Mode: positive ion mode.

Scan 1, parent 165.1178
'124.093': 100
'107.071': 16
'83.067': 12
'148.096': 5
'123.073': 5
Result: No formula scored well. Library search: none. tR 304 s.

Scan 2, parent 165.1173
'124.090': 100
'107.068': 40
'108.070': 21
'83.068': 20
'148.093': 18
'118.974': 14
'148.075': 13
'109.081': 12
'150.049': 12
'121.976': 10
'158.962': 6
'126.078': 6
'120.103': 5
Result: Losses from the precursor: NH3 to 148.093. No formula scored well. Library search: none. tR 344 s.

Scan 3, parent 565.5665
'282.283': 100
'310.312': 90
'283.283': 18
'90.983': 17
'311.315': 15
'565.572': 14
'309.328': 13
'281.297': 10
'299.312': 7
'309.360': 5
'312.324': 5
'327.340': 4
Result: The ion is C36H73N2O2+. A better scan would help confirm this. Much of the strong signal is not assigned to this ion. tR 364 s.

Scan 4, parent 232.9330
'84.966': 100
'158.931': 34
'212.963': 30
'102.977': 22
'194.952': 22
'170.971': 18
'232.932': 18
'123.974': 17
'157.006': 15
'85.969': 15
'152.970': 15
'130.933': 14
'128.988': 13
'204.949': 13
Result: Likely inorganic or metal-containing ion. A better scan would help confirm this. tR 383 s.

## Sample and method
Instrument: impact
Study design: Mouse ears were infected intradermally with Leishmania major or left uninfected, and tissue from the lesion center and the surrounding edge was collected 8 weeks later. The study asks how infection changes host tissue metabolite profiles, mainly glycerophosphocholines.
Run type: standard
Method: aqueous extract, LC-MS positive
Material: standard mix: sulfamethazine, sulfadimethoxine, sulfachloropyridazine, coumarin-314, sulfamethizole, amitriptyline
Title: Leishmania major ear infection Apr 2017
Tags: cutaneous leishmaniasis, ear
Repository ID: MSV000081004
